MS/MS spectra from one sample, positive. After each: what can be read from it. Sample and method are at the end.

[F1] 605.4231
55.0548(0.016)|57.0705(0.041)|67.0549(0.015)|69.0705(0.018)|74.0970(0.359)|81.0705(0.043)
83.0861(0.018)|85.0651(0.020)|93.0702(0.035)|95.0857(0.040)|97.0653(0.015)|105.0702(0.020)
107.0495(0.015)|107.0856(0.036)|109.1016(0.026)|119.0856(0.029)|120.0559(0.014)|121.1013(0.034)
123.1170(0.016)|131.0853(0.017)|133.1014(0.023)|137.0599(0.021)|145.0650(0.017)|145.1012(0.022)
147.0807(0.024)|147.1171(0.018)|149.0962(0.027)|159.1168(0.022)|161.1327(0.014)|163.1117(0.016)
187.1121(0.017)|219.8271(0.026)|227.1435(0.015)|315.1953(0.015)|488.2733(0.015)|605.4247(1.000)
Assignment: Ion formula C30H62NaO10+; adduct and structure open. Another ion of the same compound would help confirm this. Retention time: 568 s.

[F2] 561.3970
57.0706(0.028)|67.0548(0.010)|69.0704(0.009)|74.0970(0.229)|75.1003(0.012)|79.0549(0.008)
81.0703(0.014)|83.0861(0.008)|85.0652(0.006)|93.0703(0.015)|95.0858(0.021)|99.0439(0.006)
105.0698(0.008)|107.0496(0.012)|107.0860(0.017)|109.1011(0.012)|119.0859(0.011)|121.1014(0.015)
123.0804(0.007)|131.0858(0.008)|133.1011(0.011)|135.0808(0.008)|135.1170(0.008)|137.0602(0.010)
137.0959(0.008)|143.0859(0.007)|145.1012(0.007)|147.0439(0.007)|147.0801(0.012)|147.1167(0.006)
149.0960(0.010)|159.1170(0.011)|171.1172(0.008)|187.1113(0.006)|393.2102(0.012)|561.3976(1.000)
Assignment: Tentative composition C28H58NaO9+. Another ion of the same compound would help confirm this. Retention time: 570 s.

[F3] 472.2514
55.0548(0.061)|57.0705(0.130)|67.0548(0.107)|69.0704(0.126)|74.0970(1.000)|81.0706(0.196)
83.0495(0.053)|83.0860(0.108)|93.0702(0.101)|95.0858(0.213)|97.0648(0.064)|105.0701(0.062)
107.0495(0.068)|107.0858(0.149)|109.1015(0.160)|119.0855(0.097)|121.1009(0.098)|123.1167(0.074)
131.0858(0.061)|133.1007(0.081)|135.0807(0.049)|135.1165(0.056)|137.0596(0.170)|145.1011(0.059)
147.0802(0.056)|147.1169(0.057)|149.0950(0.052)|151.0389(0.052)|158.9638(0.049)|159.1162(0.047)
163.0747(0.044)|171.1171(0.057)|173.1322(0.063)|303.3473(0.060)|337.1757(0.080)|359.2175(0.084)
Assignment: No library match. Formula: undetermined. Low-mass fragments fit 171.1171 C13H15+, 151.0389 C8H7O3+, 123.1167 C9H15+, 119.0855 C9H11+, 109.1015 C8H13+, 107.0858 C8H11+, 107.0495 C7H7O+, 105.0701 C8H9+, 97.0648 C6H9O+, 95.0858 C7H11+, 93.0702 C7H9+, 83.0860 C6H11+, 83.0495 C5H7O+, 74.0970 C4H12N+, 69.0704 C5H9+, 67.0548 C5H7+. Retention time: 567 s.

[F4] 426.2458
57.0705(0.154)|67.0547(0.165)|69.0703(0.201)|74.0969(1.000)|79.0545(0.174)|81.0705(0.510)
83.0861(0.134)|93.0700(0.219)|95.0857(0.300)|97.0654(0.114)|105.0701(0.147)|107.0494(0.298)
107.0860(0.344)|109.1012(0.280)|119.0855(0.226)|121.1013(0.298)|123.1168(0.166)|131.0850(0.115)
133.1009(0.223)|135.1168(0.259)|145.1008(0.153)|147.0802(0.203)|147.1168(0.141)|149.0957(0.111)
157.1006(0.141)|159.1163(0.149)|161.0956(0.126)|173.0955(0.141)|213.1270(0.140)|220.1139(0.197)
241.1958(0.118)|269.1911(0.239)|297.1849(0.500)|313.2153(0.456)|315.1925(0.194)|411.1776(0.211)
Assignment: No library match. Formula candidates: C26H36NO2S+ (77% of fragment height). If right, neutral C26H35NO2S, [M+H]+. If C26H36NO2S+: assigned ions: 297.1849 C20H25O2+, 269.1911 C19H25O+, 241.1958 C18H25+, 213.1270 C15H17O+, 173.0955 C12H13O+, 161.0956 C11H13O+, 157.1006 C12H13+, 135.1168 C10H15+, 123.1168 C9H15+, 119.0855 C9H11+, 109.1012 C8H13+, 107.0860 C8H11+, 107.0494 C7H7O+, 105.0701 C8H9+, 97.0654 C6H9O+, 95.0857 C7H11+, 93.0700 C7H9+, 83.0861 C6H11+, 81.0705 C6H9+, 79.0545 C6H7+, 74.0969 C4H12N+, 69.0703 C5H9+, 67.0547 C5H7+, 57.0705 C4H9+. Retention time: 566 s.

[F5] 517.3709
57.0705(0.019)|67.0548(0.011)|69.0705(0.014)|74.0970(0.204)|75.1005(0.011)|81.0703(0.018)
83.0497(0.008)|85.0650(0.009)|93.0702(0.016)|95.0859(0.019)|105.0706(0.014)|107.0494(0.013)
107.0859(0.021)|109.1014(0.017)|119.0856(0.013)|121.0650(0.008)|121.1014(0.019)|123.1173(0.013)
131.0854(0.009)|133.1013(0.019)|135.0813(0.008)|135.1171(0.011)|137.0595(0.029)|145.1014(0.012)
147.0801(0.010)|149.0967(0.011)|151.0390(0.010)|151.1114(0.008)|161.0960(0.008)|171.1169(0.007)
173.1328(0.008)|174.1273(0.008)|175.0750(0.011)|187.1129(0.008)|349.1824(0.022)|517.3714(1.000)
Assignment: Tentative composition C26H54NaO8+. Another ion of the same compound would help confirm this. Retention time: 572 s.

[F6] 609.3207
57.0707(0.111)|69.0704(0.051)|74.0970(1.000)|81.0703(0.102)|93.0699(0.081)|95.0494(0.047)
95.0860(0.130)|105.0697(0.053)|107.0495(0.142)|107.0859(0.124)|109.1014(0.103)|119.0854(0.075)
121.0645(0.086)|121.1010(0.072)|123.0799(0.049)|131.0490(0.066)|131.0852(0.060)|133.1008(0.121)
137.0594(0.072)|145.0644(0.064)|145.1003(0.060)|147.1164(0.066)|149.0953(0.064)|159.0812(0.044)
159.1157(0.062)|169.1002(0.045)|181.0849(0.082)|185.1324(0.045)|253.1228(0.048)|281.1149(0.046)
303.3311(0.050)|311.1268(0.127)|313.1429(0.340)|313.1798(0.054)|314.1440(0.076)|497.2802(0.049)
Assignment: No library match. Formula: undetermined. Low-mass fragments fit 131.0490 C9H7O+, 121.0645 C8H9O+, 119.0854 C9H11+, 109.1014 C8H13+, 107.0859 C8H11+, 107.0495 C7H7O+, 105.0697 C8H9+, 95.0860 C7H11+, 93.0699 C7H9+, 81.0703 C6H9+, 74.0970 C4H12N+, 69.0704 C5H9+. Retention time: 573 s.

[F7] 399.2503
55.0548(0.172) = C4H7+|57.0704(0.151) = C4H9+|67.0550(0.093) = C5H7+|69.0704(0.134) = C5H9+|71.0497(0.088) = C4H7O+|74.0970(0.712)
81.0704(0.252) = C6H9+|83.0859(0.109) = C6H11+|93.0702(0.219) = C7H9+|95.0860(0.316) = C7H11+|105.0700(0.252) = C8H9+|107.0858(0.288) = C8H11+
109.1013(0.253) = C8H13+|119.0858(0.386) = C9H11+|121.1013(0.247)|123.1168(0.128) = C9H15+|131.0856(0.088)|133.1013(0.352)
135.0805(0.085) = C9H11O+|135.1166(0.195) = C10H15+|145.1008(0.126)|147.0801(0.139)|147.1166(0.275)|149.0958(0.092)
159.0805(0.101) = C11H11O+|159.1167(0.088)|161.1317(0.155)|163.1113(0.117) = C11H15O+|171.1161(0.106) = C13H15+|173.1324(0.110) = C13H17+
187.1114(0.111) = C13H15O+|189.1639(0.598) = C14H21+|269.1903(0.148) = C19H25O+|303.1564(0.896) = C16H24NaO4+ loss of C7H12|304.1605(0.139)|399.2521(1.000) = C23H36NaO4+ (precursor)
Assignment: Likely formula C23H36O4 ([M+Na]+, ion C23H36NaO4+). Estimated probability 0.86. Retention time: 575 s.

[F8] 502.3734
55.0551(0.050) = C4H7+|57.0705(0.131) = C4H9+|67.0548(0.044) = C5H7+|69.0703(0.060) = C5H9+|71.0861(0.040) = C5H11+|74.0970(1.000)
75.1003(0.044)|81.0702(0.106) = C6H9+|83.0857(0.046) = C6H11+|89.0600(0.051)|93.0705(0.101) = C7H9+|95.0859(0.109) = C7H11+
105.0700(0.040)|107.0856(0.094) = C8H11+|109.1014(0.073) = C8H13+|119.0857(0.070) = C9H11+|121.1014(0.084)|123.0803(0.042) = C8H11O+
131.0858(0.036)|133.1012(0.066)|135.0805(0.036)|135.1174(0.053) = C10H15+|137.0595(0.202) = C8H9O2+|137.0964(0.035)
147.0438(0.037)|147.0800(0.055)|147.1169(0.040)|149.0957(0.070)|151.0389(0.055) = C8H7O3+|159.1165(0.041)
161.0959(0.040) = C11H13O+|175.0761(0.038)|216.9556(0.110)|277.2162(0.039)|391.2257(0.042)|485.3456(0.035)
Assignment: Tentative composition C27H52NO7+. This spectrum alone may not be enough to confirm it. Estimated probability 0.61. Retention time: 570 s.

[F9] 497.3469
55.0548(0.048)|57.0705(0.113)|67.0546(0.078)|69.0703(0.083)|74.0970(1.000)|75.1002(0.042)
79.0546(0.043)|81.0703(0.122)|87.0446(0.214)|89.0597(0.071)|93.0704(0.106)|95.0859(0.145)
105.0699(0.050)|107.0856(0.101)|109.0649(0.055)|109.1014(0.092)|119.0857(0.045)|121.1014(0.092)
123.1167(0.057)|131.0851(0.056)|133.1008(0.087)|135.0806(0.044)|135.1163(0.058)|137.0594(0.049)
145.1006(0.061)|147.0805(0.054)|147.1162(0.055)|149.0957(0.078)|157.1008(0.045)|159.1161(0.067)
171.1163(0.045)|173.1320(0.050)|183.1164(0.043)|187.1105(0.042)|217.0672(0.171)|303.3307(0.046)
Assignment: Tentative composition C28H49O7+. Another ion of the same compound would help confirm this. Some main peaks are unassigned, so the spectrum may be mixed. Retention time: 570 s.

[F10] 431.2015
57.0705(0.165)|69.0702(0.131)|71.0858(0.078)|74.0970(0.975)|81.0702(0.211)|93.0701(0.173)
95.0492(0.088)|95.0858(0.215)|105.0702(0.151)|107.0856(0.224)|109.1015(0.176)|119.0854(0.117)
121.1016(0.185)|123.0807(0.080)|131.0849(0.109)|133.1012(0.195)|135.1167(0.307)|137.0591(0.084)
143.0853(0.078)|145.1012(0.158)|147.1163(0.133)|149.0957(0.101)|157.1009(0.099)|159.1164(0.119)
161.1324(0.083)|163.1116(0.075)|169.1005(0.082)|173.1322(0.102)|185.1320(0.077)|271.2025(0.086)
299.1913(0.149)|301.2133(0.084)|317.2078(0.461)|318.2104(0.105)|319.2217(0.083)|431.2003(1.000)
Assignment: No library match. Formula candidates: C19H31N2O9+ (76% of fragment height). Low-mass fragments fit 163.1116 C11H15O+, 161.1324 C12H17+, 143.0853 C11H11+, 135.1167 C10H15+, 123.0807 C8H11O+, 119.0854 C9H11+, 109.1015 C8H13+, 107.0856 C8H11+, 105.0702 C8H9+, 95.0858 C7H11+, 95.0492 C6H7O+, 93.0701 C7H9+, 81.0702 C6H9+, 74.0970 C4H12N+, 71.0858 C5H11+, 69.0702 C5H9+. Retention time: 567 s.

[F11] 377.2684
57.0706(0.196) = C4H9+|67.0546(0.126) = C5H7+|69.0702(0.110) = C5H9+|71.0495(0.113) = C4H7O+|74.0970(1.000)|79.0545(0.077) = C6H7+
81.0703(0.243) = C6H9+|83.0494(0.073) = C5H7O+|89.0601(0.581)|93.0700(0.136) = C7H9+|95.0859(0.279) = C7H11+|105.0698(0.115) = C8H9+
107.0856(0.168) = C8H11+|109.1011(0.117) = C8H13+|121.1009(0.114)|131.0853(0.110)|133.0859(0.159)|133.1008(0.132)
135.1163(0.091) = C10H15+|143.0848(0.101) = C11H11+|145.1004(0.117)|147.1167(0.146)|157.1006(0.113) = C12H13+|159.1163(0.076)
161.1321(0.076) = C12H17+|171.1162(0.084) = C13H15+|173.1321(0.111) = C13H17+|185.1320(0.132) = C14H17+|187.1472(0.074)|195.1220(0.200)
213.1629(0.103)|215.1430(0.172) = C15H19O+|216.8642(0.254)|227.1417(0.077)|301.2142(0.104)|303.3184(0.076)
Assignment: Tentative composition C23H37O4+. Estimated probability 0.84. Retention time: 575 s.

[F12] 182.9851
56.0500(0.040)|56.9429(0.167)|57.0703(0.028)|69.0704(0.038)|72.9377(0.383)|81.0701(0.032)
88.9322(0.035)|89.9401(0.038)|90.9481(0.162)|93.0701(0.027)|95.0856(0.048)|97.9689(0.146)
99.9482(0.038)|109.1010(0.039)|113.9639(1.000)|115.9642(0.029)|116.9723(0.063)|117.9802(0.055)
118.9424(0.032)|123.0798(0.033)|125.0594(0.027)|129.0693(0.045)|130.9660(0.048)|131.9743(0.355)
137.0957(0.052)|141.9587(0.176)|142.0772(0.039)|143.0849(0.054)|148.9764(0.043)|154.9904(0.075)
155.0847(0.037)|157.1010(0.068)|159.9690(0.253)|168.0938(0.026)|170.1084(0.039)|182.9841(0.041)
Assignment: Likely inorganic or metal-containing ion. Estimated probability 0.80. Retention time: 570 s.

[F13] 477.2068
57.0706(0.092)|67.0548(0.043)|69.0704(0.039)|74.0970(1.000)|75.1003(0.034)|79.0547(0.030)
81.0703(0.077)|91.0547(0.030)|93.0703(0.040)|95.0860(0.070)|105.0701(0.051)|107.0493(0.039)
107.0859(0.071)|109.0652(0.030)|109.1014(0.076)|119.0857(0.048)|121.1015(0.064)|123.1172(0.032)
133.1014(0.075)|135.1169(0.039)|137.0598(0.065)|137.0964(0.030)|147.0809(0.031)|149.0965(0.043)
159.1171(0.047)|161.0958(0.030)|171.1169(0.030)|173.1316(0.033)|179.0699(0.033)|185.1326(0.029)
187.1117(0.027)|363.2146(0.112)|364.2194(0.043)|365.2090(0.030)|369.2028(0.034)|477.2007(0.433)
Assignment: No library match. Formula: undetermined. Low-mass fragments fit 109.1014 C8H13+, 107.0859 C8H11+, 105.0701 C8H9+, 95.0860 C7H11+, 81.0703 C6H9+, 74.0970 C4H12N+. Retention time: 567 s.

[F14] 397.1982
55.0547(0.043) = C4H7+|57.0704(0.058) = C4H9+|67.0547(0.055) = C5H7+|69.0704(0.042) = C5H9+|74.0970(0.428)|75.1003(0.039)
81.0706(0.099) = C6H9+|83.0859(0.040) = C6H11+|93.0701(0.044) = C7H9+|95.0860(0.145) = C7H11+|105.0699(0.052) = C8H9+|107.0494(0.038) = C7H7O+
107.0854(0.060) = C8H11+|109.1012(0.064) = C8H13+|119.0856(0.072) = C9H11+|121.1012(0.057)|133.1011(0.063)|135.1165(0.046) = C10H15+
143.0851(0.043) = C11H11+|145.1012(0.057)|147.0806(0.129)|147.1167(0.041)|149.0956(0.042)|157.1013(0.039) = C12H13+
159.0800(0.051) = C11H11O+|159.1160(0.053)|161.0967(0.085) = C11H13O+|169.1006(0.039) = C13H13+|171.0798(0.043) = C12H11O+|173.0957(0.040) = C12H13O+
173.1323(0.042) = C13H17+|185.0965(0.077) = C13H13O+|187.1120(0.097) = C13H15O+|219.9387(0.040)|269.1888(0.071) = C17H26NaO+|397.1978(1.000) = C22H30NaO5+ (precursor)
Assignment: Likely formula C22H30O5 ([M+Na]+, ion C22H30NaO5+). Estimated probability 0.95. Retention time: 573 s.

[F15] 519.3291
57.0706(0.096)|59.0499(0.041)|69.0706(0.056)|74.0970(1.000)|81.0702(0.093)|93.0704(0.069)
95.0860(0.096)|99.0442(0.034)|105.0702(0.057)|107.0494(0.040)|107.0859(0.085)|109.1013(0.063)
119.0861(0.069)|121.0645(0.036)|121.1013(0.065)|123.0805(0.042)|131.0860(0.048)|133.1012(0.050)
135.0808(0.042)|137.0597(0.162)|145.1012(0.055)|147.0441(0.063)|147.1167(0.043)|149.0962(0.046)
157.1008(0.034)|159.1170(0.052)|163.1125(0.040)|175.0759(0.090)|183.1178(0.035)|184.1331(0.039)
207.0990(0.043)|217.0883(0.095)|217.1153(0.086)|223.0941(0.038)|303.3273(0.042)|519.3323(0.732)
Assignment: Tentative composition C28H48NaO7+. Another ion of the same compound would help confirm this. Some main peaks are unassigned, so the spectrum may be mixed. Retention time: 569 s.

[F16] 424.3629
57.0706(0.032)|71.0861(0.018)|74.0969(0.053)|81.0703(0.014)|87.0446(0.013)|89.0602(1.000)
90.0635(0.044)|93.0703(0.014)|95.0860(0.018)|107.0707(0.021)|107.0854(0.016)|130.0864(0.013)
133.0859(0.476)|134.0894(0.029)|135.1168(0.011)|151.0966(0.039)|177.1122(0.068)|195.1224(0.035)
218.2759(0.015)|239.1487(0.215) = C10H23O6+|240.1518(0.024)
Assignment: Likely Laureth-5, CCCCCCCCCCCCOCCOCCOCCOCCOCCO or a close isomer (C22H46O6, [M+NH4]+). Estimated probability 0.78. Retention time: 575 s.
Possible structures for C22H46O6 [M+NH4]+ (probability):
Laureth-5, CCCCCCCCCCCCOCCOCCOCCOCCOCCO, p=0.49
CCCCCCCCCCC(C)OCCOCCOCCOCCOCCO, p=0.17
CCCCCCCCCC(CC)OCCOCCOCCOCCOCCO, p=0.09
CCCCCCCC(CCCC)OCCOCCOCCOCCOCCO, p=0.04
not listed, p=0.21

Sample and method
Source given for the study: environmental samples
Instrument: Q Exactive HF
Study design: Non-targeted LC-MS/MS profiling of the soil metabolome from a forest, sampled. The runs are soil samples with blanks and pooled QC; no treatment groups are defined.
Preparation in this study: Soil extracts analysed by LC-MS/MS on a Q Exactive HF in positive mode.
Setting: forest
Method: positive mode LC-MS/MS, Q Exactive HF
Material: forest soil
Data set: Tuebingen Forest Soil Meta-Metabolome
Tags: Soil, Meta-Metabolome
